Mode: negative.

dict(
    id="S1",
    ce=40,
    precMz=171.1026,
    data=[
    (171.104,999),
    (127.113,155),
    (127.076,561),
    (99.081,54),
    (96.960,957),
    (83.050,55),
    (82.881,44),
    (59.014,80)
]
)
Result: Best ion formula, uncertain: C9H15O3-. The spectrum may be mixed. tR 1481 s.

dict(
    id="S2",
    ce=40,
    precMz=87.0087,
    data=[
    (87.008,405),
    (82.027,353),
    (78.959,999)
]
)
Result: Best ion formula, uncertain: C3H3O3-. Another ion of the same compound would help confirm this. The spectrum may be mixed. tR 1481 s.

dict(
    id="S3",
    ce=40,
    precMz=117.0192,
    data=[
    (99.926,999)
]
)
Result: The ion is C4H5O4-. The spectrum may be mixed. tR 1482 s.

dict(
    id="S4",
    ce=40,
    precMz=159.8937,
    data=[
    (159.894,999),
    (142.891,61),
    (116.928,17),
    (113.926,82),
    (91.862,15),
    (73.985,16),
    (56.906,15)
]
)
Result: Likely inorganic or metal-containing ion. tR 1483 s.

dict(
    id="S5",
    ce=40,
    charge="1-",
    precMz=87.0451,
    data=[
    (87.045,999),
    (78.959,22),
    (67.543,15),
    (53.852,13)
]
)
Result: The ion is C4H7O2-. Another ion of the same compound would help confirm this. tR 1483 s.

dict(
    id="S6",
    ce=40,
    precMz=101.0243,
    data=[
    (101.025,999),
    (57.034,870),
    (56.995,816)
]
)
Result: The ion is C4H5O3-. A better scan would help confirm this. The spectrum may be mixed. tR 1484 s.
Peaks: m/z 101.025 C4H5O3- (precursor); m/z 57.034 C3H5O- (CO2 lost)

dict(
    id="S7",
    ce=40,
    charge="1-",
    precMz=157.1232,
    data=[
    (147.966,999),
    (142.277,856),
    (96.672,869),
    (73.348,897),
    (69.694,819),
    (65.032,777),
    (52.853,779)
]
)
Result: The ion is C9H17O2-. A better scan would help confirm this. Some main peaks are unassigned, so the spectrum may be mixed. tR 1497 s.

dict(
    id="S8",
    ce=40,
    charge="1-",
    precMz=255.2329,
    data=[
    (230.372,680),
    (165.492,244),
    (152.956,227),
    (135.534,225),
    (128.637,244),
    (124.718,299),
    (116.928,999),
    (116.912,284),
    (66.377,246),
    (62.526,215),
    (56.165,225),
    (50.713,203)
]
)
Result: The ion is C16H31O2-. Some main peaks are unassigned, so the spectrum may be mixed. tR 1498 s.

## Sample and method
Acquired on: Thermo Q Exactive HF-X Orbitrap
Preparation in this study: Tissue (10 mg) extracted in 80% methanol with heavy-labelled internal standards; HILIC ZIC-pHILIC pH 9; Q Exactive HF-X, positive/negative polarity switching, full MS; pooled QC injected regularly.
Run type: pooled QC
Method: data-dependent MS/MS, negative mode
Sample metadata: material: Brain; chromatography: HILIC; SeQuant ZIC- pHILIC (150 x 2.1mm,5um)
Dataset: Balancing brain metabolic states during sickness and recovery sleep
Accession: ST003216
